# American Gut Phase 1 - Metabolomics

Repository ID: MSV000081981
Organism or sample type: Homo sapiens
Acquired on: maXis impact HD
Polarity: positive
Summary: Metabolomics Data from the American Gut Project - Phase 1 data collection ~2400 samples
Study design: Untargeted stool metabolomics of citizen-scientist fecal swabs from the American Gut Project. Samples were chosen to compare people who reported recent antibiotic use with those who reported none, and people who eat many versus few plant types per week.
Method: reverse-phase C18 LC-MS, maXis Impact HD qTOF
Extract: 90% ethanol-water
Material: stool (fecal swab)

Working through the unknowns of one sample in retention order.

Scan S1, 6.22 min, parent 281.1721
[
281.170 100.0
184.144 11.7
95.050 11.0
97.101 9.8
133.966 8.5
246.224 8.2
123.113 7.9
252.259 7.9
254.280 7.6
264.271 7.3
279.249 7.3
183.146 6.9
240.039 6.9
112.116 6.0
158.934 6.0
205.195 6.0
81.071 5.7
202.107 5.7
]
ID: The ion is C14H26NaO4+. This ion alone may not settle the call.

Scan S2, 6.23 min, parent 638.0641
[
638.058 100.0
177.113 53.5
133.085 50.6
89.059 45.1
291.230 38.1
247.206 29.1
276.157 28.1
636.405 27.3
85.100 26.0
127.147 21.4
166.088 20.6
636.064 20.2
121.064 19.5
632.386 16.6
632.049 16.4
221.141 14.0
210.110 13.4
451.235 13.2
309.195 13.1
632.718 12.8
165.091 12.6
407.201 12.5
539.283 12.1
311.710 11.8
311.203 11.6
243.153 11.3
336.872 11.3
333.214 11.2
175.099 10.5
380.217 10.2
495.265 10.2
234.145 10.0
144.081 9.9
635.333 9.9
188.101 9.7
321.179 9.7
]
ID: Low-mass fragments fit 144.081 C10H10N+, 89.059 C4H9O2+. Possible markers: 89.059 (polyethylene glycol unit). Formula: undetermined. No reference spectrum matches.

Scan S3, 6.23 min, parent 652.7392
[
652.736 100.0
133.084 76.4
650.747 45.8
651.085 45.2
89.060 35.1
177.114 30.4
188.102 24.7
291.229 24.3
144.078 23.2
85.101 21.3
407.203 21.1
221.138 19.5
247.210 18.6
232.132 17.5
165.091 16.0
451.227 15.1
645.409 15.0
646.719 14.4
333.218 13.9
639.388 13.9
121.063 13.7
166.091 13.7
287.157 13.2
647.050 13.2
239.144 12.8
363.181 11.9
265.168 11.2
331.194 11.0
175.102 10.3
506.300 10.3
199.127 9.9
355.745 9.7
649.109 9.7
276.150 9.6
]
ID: Low-mass fragments fit 89.060 C4H9O2+, 85.101 C6H13+. Possible markers: 89.060 (polyethylene glycol unit). Formula: undetermined. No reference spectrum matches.

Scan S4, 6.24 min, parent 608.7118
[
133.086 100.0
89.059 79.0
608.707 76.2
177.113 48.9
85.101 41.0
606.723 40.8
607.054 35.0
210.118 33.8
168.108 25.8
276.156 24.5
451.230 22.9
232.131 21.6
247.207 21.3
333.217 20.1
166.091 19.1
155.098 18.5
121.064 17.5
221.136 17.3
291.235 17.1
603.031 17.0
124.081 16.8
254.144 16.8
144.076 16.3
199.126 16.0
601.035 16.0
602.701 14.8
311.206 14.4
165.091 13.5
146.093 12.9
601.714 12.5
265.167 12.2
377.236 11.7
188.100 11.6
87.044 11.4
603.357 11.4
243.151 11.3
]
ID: Low-mass fragments fit 144.076 C5H10N3O2+, 89.059 C4H9O2+, 87.044 C4H7O2+, 85.101 C6H13+. Possible markers: 89.059 (polyethylene glycol unit). Formula: undetermined. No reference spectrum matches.

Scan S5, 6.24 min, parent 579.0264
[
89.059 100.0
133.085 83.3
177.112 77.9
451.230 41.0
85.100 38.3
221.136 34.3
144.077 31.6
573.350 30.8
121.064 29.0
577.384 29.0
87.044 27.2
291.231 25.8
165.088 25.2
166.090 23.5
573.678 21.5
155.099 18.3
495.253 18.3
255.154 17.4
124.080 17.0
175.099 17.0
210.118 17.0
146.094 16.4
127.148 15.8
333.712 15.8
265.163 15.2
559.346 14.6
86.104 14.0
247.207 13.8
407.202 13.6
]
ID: Low-mass fragments fit 127.148 C9H19+, 89.059 C4H9O2+, 87.044 C4H7O2+, 85.100 C6H13+. Possible markers: 89.059 (polyethylene glycol unit). Formula: undetermined. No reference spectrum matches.

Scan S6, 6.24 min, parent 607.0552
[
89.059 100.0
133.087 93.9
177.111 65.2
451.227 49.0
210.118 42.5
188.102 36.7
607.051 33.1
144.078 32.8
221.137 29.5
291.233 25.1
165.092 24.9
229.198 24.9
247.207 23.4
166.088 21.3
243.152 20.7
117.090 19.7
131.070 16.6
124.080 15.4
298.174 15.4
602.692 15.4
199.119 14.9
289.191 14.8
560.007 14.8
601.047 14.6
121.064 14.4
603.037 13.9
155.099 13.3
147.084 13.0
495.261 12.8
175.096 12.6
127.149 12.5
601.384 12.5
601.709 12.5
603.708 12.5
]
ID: Low-mass fragments fit 131.070 C6H11O3+, 127.149 C9H19+, 89.059 C4H9O2+. Possible markers: 89.059 (polyethylene glycol unit). Formula: undetermined. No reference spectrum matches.

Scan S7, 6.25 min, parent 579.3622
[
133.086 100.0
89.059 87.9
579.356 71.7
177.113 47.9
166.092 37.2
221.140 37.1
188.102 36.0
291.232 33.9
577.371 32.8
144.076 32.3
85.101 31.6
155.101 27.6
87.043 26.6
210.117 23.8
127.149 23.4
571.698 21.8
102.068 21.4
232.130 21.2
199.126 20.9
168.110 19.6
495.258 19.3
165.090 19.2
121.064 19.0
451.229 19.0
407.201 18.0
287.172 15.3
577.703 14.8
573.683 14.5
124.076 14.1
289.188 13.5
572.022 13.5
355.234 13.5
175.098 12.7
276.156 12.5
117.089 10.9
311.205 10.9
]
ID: Low-mass fragments fit 127.149 C9H19+, 124.076 C7H10NO+, 89.059 C4H9O2+, 87.043 C4H7O2+, 85.101 C6H13+. Possible markers: 89.059 (polyethylene glycol unit). Formula: undetermined. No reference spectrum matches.

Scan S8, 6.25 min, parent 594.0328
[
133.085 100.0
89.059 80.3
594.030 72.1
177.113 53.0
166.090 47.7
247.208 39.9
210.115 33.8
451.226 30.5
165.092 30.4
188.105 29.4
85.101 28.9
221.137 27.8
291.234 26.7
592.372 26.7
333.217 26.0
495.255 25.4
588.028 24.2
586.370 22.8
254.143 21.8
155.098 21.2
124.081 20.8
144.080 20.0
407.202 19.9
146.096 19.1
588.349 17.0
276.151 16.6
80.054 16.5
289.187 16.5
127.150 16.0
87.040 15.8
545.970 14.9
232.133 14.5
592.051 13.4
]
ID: Low-mass fragments fit 146.096 C10H12N+, 89.059 C4H9O2+, 85.101 C6H13+. Possible markers: 89.059 (polyethylene glycol unit). Formula: undetermined. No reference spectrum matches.

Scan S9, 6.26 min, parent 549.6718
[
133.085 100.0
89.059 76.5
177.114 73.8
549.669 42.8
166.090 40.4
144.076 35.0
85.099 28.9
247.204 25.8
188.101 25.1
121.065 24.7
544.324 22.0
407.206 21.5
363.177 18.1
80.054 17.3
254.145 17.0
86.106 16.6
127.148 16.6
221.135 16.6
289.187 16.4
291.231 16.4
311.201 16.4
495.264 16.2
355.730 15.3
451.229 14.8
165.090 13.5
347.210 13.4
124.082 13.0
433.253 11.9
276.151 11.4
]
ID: Low-mass fragments fit 127.148 C9H19+, 121.065 C8H9O+, 89.059 C4H9O2+. Possible markers: 89.059 (polyethylene glycol unit). Formula: undetermined. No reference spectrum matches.

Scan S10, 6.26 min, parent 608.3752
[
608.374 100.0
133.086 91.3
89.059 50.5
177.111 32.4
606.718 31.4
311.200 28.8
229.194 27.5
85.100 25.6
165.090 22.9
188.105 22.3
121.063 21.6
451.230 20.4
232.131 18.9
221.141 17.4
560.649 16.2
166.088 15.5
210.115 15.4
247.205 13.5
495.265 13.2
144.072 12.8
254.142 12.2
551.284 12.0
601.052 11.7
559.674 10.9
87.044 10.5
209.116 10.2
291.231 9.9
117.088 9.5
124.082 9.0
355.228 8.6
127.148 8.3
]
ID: Low-mass fragments fit 133.086 C6H13O3+, 127.148 C9H19+, 89.059 C4H9O2+, 87.044 C4H7O2+, 85.100 C6H13+. Possible markers: 133.086 (polyethylene glycol unit), 89.059 (polyethylene glycol unit). Formula: undetermined. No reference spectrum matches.

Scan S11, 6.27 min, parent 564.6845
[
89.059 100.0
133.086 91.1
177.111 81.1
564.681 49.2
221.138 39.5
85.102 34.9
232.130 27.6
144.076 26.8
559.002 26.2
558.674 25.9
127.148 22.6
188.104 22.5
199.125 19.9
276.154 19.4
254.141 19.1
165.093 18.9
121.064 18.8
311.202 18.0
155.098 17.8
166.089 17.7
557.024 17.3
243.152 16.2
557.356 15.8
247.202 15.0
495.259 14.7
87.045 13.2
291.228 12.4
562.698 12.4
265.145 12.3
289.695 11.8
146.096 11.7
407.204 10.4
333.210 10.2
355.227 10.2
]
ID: Low-mass fragments fit 146.096 C10H12N+, 144.076 C5H10N3O2+, 127.148 C9H19+, 89.059 C4H9O2+, 85.102 C6H13+. Possible markers: 89.059 (polyethylene glycol unit). Formula: undetermined. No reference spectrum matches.

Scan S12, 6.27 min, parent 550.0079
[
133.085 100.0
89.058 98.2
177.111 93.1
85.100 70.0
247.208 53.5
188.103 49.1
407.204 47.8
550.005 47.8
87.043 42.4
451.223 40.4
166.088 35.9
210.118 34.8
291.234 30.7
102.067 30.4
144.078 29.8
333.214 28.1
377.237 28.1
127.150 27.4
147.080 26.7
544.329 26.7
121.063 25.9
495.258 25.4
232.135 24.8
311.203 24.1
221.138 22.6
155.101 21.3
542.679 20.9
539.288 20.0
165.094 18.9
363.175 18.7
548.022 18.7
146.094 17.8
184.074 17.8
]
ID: Low-mass fragments fit 87.043 C4H7O2+, 85.100 C6H13+. Formula: undetermined. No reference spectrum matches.

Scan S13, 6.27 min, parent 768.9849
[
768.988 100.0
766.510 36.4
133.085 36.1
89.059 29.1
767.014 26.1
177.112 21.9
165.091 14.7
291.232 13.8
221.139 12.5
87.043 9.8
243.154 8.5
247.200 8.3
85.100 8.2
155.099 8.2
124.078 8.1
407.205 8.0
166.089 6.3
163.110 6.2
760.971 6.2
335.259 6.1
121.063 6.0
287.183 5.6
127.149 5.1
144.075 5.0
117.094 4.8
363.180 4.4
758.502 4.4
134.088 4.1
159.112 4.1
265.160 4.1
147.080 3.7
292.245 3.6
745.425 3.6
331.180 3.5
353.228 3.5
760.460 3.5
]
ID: Low-mass fragments fit 89.059 C4H9O2+, 87.043 C4H7O2+. Possible markers: 89.059 (polyethylene glycol unit). Formula: undetermined. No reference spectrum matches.

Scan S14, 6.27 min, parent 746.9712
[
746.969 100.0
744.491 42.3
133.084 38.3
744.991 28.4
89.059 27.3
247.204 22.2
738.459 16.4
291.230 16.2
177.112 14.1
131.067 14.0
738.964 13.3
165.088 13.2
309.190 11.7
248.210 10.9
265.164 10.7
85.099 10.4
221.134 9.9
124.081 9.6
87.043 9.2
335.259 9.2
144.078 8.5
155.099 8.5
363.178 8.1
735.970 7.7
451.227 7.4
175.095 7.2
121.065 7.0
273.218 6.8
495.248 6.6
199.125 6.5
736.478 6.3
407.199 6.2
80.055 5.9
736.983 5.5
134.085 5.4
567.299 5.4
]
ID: Low-mass fragments fit 121.065 C8H9O+, 89.059 C4H9O2+, 87.043 C4H7O2+. Possible markers: 89.059 (polyethylene glycol unit). Formula: undetermined. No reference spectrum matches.

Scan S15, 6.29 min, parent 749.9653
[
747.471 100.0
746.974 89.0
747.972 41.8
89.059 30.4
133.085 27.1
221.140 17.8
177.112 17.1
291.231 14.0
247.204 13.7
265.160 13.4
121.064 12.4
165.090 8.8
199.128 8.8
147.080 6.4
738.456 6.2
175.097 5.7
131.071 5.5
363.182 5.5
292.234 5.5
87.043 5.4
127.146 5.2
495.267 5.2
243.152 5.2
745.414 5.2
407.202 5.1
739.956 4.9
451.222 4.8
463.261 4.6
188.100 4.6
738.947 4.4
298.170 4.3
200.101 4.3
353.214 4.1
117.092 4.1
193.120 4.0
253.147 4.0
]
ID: Low-mass fragments fit 131.071 C6H11O3+, 89.059 C4H9O2+, 87.043 C4H7O2+. Possible markers: 89.059 (polyethylene glycol unit). Formula: undetermined. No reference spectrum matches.
